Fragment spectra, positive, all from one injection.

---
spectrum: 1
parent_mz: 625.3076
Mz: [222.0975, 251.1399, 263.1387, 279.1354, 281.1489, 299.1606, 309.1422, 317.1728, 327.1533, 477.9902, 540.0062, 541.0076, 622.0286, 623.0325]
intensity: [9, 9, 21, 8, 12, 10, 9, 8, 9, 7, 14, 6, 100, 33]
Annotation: Ion C29H45N4O11+, likely [M+H]+ of C29H44N4O11; structure open. Some main peaks are unassigned, so the spectrum may be mixed. Retention 228 s.

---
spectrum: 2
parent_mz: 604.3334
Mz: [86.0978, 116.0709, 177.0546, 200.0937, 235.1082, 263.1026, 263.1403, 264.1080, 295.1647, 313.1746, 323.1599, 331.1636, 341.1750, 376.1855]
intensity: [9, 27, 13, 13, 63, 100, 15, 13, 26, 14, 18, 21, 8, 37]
assignment: [null, "C5H10NO2+", "C10H9O3+", "C10H10N5+", "C12H15N2O3+", "C13H15N2O4+", null, null, "C15H23N2O4+", null, "C16H23N2O5+", "C16H21N5O3+•", "C21H25O4+", "C19H26N3O5+"]
Annotation: Ion C30H46N5O8+, likely [M+H]+ of C30H45N5O8; structure open. Retention 251 s.

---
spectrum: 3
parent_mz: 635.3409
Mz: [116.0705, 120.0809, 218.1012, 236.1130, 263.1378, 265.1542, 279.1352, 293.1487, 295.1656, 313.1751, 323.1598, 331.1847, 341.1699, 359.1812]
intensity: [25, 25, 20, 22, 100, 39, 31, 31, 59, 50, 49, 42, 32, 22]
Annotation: By mass alone: 120.0809 C8H10N+, 116.0705 C5H10NO2+. Possible markers: 120.0809 (phenylalanine immonium). No confident formula. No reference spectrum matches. Retention 222 s.

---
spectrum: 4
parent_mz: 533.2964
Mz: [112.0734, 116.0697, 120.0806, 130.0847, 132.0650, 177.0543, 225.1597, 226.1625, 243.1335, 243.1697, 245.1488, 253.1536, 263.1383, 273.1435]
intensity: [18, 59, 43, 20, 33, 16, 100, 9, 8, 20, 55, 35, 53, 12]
assignment: [null, "C5H10NO2+", "C8H10N+", null, "C5H10NO3+", "C10H9O3+", "C12H21N2O2+", null, "C11H19N2O4+", "C12H23N2O3+", "C11H21N2O4+", "C13H21N2O3+", "C14H19N2O3+", "C12H21N2O5+"]
Annotation: Ion C27H41N4O7+, likely [M+H]+ of C27H40N4O7; structure open. Retention 224 s.

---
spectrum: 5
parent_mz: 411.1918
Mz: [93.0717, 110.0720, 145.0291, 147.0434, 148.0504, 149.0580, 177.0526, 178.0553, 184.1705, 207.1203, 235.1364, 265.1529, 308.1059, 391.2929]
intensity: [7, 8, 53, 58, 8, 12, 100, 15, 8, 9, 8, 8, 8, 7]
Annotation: Ion formula C23H27N2O5+; adduct and structure open. This scan alone may not settle the call. Some main peaks are unassigned, so the spectrum may be mixed. Retention 254 s.

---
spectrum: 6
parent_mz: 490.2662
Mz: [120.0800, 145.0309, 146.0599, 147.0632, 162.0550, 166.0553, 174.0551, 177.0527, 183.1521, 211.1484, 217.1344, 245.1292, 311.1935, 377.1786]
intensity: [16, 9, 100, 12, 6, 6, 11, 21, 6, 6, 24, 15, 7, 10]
assignment: ["C8H10N+", null, "C9H8NO+", null, "C9H8NO2+", null, "C10H8NO2+", "C8H7N3O2+•", null, "C16H19+", "C13H17N2O+", "C14H17N2O2+", null, null]
Annotation: Ion C24H36N5O6+, likely [M+H]+ of C24H35N5O6; structure open. This scan alone may not settle the call. Retention 232 s.

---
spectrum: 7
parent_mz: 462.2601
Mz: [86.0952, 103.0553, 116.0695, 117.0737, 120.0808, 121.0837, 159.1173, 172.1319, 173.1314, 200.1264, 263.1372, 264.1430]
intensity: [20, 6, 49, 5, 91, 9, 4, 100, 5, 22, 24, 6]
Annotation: Best ion formula, uncertain: C24H36N3O6+. Retention 255 s.

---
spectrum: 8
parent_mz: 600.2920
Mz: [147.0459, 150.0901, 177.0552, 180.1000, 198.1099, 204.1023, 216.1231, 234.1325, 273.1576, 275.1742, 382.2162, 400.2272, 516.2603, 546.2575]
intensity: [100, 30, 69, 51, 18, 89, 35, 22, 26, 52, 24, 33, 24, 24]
assignment: [null, null, "C10H9O3+", null, null, "C12H14NO2+", "C10H18NO4+", "C10H20NO5+", null, "C16H23N2O2+", null, "C27H30NO2+", "C28H38NO8+ loss of C3H4N2O", "C28H38N2O9+•"]
Annotation: Ion C31H42N3O9+, likely [M+H]+ of C31H41N3O9; structure open. Retention 221 s.
Possible structures for C31H41N3O9 [M+H]+ (probability): O=C(C=Cc1ccc(O)cc1)NCCCN(CCCCNCC(=O)C(O)C(O)C(O)CO)C(=O)C=Cc1ccc(O)cc1 (in silico): 15%; other: 85%

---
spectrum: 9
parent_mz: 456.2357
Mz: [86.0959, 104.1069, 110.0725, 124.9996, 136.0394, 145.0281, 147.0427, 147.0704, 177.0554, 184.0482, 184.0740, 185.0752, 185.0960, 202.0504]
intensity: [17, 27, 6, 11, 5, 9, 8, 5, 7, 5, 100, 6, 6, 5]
assignment: ["C5H12N+", "C5H14NO+", null, "C2H6O4P+", "C7H6NO2+", "C9H5O2+", null, null, "C10H9O3+", null, "C5H15NO4P+", null, "C13H13O+", "C11H8NO3+"]
Annotation: Best ion formula, uncertain: C19H39NO9P+. Retention 239 s.

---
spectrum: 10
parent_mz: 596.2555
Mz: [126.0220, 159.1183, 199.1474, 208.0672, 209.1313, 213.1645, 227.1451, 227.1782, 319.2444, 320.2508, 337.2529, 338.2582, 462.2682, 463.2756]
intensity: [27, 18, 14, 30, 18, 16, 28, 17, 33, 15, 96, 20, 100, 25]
assignment: ["C2H8NO3S+", null, "C15H19+", null, null, "C16H21+", null, null, "C21H35S+", null, "C24H33O+", null, "C22H40NO9+", null]
Annotation: Tentatively 3-Sulfocholyltaurine, CC(CCC(=O)NCCS(=O)(=O)O)C1CCC2C3C(O)CC4CC(OS(=O)(=O)O)CCC4(C)C3CC(O)C12C or a related isomer (C26H45NO10S2, [M+H]+). Likely class: Steroids and steroid derivatives. Retention 246 s.
Possible structures for C26H45NO10S2 [M+H]+ (probability): 3-Sulfocholyltaurine, CC(CCC(=O)NCCS(=O)(=O)O)C1CCC2C3C(O)CC4CC(OS(=O)(=O)O)CCC4(C)C3CC(O)C12C: 40%; CC(CCC(=O)NCCS(=O)(=O)O)C1CCC2C3C(OS(=O)(=O)O)CC4CC(O)CCC4(C)C3CC(O)C12C: 13%; CC(CCC(=O)NCCS(=O)(=O)O)C1CCC2C3C(OS(=O)(=O)O)C(O)C4CC(O)CCC4(C)C3CCC12C: 6%; other: 41%

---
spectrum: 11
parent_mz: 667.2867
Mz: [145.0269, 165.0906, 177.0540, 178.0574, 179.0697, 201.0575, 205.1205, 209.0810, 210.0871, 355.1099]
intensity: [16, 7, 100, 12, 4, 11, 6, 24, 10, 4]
assignment: [null, "C10H13O2+", "C10H9O3+", null, null, null, null, "C11H13O4+", null, null]
Annotation: Best ion formula, uncertain: C35H43N2O11+. Retention 255 s.

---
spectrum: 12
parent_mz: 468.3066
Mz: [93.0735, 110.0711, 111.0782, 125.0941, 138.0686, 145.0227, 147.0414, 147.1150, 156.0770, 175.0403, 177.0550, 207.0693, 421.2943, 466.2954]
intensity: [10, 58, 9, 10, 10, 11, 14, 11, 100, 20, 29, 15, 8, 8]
assignment: [null, "C5H8N3+", null, null, null, null, null, null, "C6H10N3O2+", null, "C10H9O3+", null, null, null]
Annotation: Best ion formula, uncertain: C24H42N3O6+. Likely class: Carboxylic acids and derivatives. Retention 259 s.

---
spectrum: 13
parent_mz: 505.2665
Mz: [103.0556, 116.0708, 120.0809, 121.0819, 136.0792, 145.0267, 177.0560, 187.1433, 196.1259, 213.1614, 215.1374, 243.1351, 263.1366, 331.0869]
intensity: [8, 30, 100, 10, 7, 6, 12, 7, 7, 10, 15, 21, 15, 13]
assignment: [null, "C5H10NO2+", "C8H10N+", null, null, null, null, "C9H19N2O2+", null, null, null, null, null, null]
Annotation: Ion C25H37N4O7+, likely [M+H]+ of C25H36N4O7; structure open. This scan alone may not settle the call. Retention 247 s.

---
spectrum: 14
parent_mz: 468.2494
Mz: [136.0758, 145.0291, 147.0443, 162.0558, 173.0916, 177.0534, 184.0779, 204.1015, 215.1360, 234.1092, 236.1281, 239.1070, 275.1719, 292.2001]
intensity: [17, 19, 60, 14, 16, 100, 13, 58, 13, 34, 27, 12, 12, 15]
assignment: ["C8H10NO+", "C9H5O2+", "C9H7O2+", "C9H8NO2+", "C7H13N2O3+", "C8H7N3O2+•", null, "C12H14NO2+", null, "C8H16N3O5+", "C13H18NO3+", "C16H15O2+", null, null]
Annotation: Tentatively COc1cc(C=CC(=O)NCCCCNCCCNC(=O)C=Cc2ccc(O)cc2)ccc1O or a related isomer (C26H33N3O5, [M+H]+). Retention 223 s.
Possible structures for C26H33N3O5 [M+H]+ (probability): COc1cc(C=CC(=O)NCCCCNCCCNC(=O)C=Cc2ccc(O)cc2)ccc1O: 14%; COc1cc(C=CC(=O)N(CCCN)CCCCNC(=O)C=Cc2ccc(O)cc2)ccc1O: 8%; COc1cc(C=CC(=O)NCCCNCCCCNC(=O)C=Cc2ccc(O)cc2)ccc1O: 7%; COc1cc(C=CC(=O)NCCCCN(CCCN)C(=O)C=Cc2ccc(O)cc2)ccc1O: 6%; other: 65%

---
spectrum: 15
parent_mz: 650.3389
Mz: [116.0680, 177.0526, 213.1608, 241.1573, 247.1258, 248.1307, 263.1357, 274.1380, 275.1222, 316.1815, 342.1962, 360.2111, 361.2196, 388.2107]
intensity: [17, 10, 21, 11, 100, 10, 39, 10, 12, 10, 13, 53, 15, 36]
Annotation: Ion C31H48N5O10+, likely [M+H]+ of C31H47N5O10; structure open. Retention 231 s.

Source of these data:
Organism: Mus musculus
Acquired on: maXis
Preparation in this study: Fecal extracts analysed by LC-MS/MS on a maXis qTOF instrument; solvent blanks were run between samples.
Sample: method: maXis qTOF, LC-MS/MS; material: feces; treatment: antibiotics (ampicillin, vancomycin, neomycin, metronidazole) and bile acid gavage
Study: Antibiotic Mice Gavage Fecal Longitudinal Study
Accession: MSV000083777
